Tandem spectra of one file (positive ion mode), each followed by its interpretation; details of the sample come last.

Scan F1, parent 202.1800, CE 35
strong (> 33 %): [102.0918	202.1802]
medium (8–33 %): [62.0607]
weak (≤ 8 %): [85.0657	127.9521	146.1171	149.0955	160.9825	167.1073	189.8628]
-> Peaks explained: 146.1171 C7H16NO2+, 102.0918 C5H12NO+, 85.0657 C5H9O+, 62.0607 C2H8NO+. Tentatively 4-Hydroxy-1-(2-hydroxyethyl)-2,2,6,6-tetramethylpiperidine, CC1(C)CC(O)CC(C)(C)N1CCO or a related isomer (C11H23NO2, [M+H]+). Likely class: Piperidines. RT = 10.8 min.
Candidates for C11H23NO2 [M+H]+, with the chance of each: 0.38 4-Hydroxy-1-(2-hydroxyethyl)-2,2,6,6-tetramethylpiperidine, CC1(C)CC(O)CC(C)(C)N1CCO | 0.04 1-(2-hydroxyethyl)-2,2,5,6-tetramethylpiperidin-4-ol, CC1C(O)CC(C)(C)N(CCO)C1C | 0.04 1-(2-hydroxyethyl)-2,2,5,5-tetramethylpiperidin-4-ol, CC1(C)CN(CCO)C(C)(C)CC1O | 0.54 something else

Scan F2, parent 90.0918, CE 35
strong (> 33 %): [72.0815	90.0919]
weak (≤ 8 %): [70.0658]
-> Mass differences fit H2O to 72.0815. Tentatively Dimethylethanolamine, CN(C)CCO or a related isomer (C4H11NO, [M+H]+). Likely class: Organonitrogen compounds. RT = 10.5 min.
Candidates for C4H11NO [M+H]+, with the chance of each: 0.23 Dimethylethanolamine, CN(C)CCO | 0.77 something else

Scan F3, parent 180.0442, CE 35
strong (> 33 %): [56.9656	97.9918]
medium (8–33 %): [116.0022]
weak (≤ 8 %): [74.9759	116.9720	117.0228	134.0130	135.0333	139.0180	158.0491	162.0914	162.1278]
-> Reads as calcium adduct ion (CaC6H10N3O+). RT = 10.6 min

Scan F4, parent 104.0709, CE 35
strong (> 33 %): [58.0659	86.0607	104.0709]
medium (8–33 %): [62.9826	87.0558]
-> Mass differences fit H2O to 86.0607, CH2O2 to 58.0659. Fragment formulas: 86.0607 C4H8NO+, 58.0659 C3H8N+. C4H10NO2+; most likely C4H9NO2 as [M+H]+. No structure assigned. RT = 10.6 min.
Candidates for C4H9NO2 [M+H]+, with the chance of each: 0.08 azetidin-1-ylmethanediol, OC(O)N1CCC1 | 0.06 3-amino-1-hydroxybutan-2-one, CC(N)C(=O)CO | 0.86 something else

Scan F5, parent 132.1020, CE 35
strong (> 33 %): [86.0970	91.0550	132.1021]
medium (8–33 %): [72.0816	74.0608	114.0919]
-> Mass differences fit H2O to 114.0919, CH2O2 to 86.0970, C2H4O2 to 72.0816. Assigned ions: 114.0919 C6H12NO+, 86.0970 C5H12N+, 74.0608 C3H8NO+, 72.0816 C4H10N+. C6H14NO2+; most likely C6H13NO2 as [M+H]+. No structure assigned. RT = 10.8 min

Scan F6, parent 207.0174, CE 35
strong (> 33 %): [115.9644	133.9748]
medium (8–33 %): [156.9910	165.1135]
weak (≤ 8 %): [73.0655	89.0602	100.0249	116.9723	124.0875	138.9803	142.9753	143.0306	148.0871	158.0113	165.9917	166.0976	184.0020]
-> Likely inorganic or metal-containing ion. RT = 10.8 min

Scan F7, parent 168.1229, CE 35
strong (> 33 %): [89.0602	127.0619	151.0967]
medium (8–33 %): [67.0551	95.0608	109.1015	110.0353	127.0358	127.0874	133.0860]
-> Mass differences fit NH3 to 151.0967, H2O + NH3 to 133.0860. Peaks explained: 151.0967 C6H15O4+, 89.0602 C4H9O2+. Tentatively Triethylene glycol, OCCOCCOCCO (C6H14O4, [M+NH4]+). Likely class: Organooxygen compounds. RT = 10.5 min.
Candidates for C6H14O4 [M+NH4]+, with the chance of each: 0.69 Triethylene glycol, OCCOCCOCCO | 0.05 1-[1-(1-hydroxyethoxy)ethoxy]ethanol, CC(O)OC(C)OC(C)O | 0.26 something else

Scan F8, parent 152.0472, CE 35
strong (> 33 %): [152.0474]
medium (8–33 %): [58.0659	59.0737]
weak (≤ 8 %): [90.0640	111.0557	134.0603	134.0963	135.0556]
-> Tentatively Caprolactam, OC1=NCCCCC1 (C6H11NO, [M+K]+). This ion alone may not settle the call. RT = 10.6 min

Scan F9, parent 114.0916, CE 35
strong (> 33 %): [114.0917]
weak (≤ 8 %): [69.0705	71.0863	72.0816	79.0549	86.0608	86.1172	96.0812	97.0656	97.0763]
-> Mass differences fit H2O to 96.0812, H2O + NH3 to 79.0549, C2H2O to 72.0816, CH3NO to 69.0705. Tentatively Caprolactam, OC1=NCCCCC1 (C6H11NO, [M+H]+). This scan alone may not settle the call. RT = 10.8 min.
Candidates for C6H11NO [M+H]+, with the chance of each: 0.67 Caprolactam, OC1=NCCCCC1 | 0.33 something else

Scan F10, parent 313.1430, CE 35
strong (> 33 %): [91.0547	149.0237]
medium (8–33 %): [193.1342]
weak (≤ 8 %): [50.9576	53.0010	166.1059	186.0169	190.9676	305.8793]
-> Fragments: 149.0237 C8H5O3+, 91.0547 C7H7+. [M+H]+ of C19H20O4; probably Benzyl butyl phthalate, CCCCOC(=O)c1ccccc1C(=O)OCc1ccccc1 or a near isomer. Likely class: Benzene and substituted derivatives. RT = 10.7 min.
Candidates for C19H20O4 [M+H]+, with the chance of each: 0.85 Benzyl butyl phthalate, CCCCOC(=O)c1ccccc1C(=O)OCc1ccccc1 | 0.15 something else

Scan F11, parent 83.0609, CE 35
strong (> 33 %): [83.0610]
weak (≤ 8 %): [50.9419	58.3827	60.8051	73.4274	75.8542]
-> Ion formula probably C4H7N2+. This ion alone may not settle the call. RT = 10.7 min

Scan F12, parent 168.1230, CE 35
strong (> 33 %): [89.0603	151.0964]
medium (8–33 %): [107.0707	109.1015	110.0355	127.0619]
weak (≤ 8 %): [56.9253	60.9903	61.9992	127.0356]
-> Mass differences fit NH3 to 151.0964. Main product ions: 151.0964 C6H15O4+, 89.0603 C4H9O2+. Tentatively Triethylene glycol, OCCOCCOCCO or a related isomer (C6H14O4, [M+NH4]+). Likely class: Organooxygen compounds. RT = 10.9 min.
Candidates for C6H14O4 [M+NH4]+, with the chance of each: 0.49 Triethylene glycol, OCCOCCOCCO | 0.51 something else

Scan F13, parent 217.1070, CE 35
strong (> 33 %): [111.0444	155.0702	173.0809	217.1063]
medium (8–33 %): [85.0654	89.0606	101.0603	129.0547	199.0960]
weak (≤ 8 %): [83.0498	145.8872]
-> Ion formula probably C10H17O5+. This spectrum alone may not be enough to confirm it. RT = 10.7 min.
Candidates, with the chance of each: 0.09 bis(2-hydroxyethyl) hexanedioate, O=C(CCCCC(=O)OCCO)OCCO as [M+H-H2O]+ | 0.09 Lactone G (AA-DEG), O=C1CCCCC(=O)OCCOCCO1 as [M+H]+ | 0.06 6-[2-(2-hydroxyethoxy)ethoxy]-6-oxohexanoic acid, O=C(O)CCCCC(=O)OCCOCCO as [M+H-H2O]+ | 0.76 something else

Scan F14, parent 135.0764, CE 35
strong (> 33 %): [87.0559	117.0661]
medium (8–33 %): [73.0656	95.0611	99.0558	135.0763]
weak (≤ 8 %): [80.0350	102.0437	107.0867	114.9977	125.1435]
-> Mass differences fit H2O to 117.0661, 2 H2O to 99.0558. Fragment formulas: 117.0661 C4H9N2O2+, 99.0558 C4H7N2O+, 87.0559 C3H7N2O+. C4H11N2O3+; most likely C4H10N2O3 as [M+H]+. No structure assigned. RT = 10.6 min

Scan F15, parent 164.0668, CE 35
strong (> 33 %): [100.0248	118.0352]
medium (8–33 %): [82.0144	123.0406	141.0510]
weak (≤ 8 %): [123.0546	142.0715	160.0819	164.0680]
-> Reads as magnesium adduct ion (MgC6H10N3O+). RT = 10.7 min

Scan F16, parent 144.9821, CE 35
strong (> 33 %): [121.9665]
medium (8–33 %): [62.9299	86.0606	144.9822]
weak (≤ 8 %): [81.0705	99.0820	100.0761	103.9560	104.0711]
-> Likely inorganic or metal-containing ion. RT = 10.8 min

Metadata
Sample metadata: blank injection
MassIVE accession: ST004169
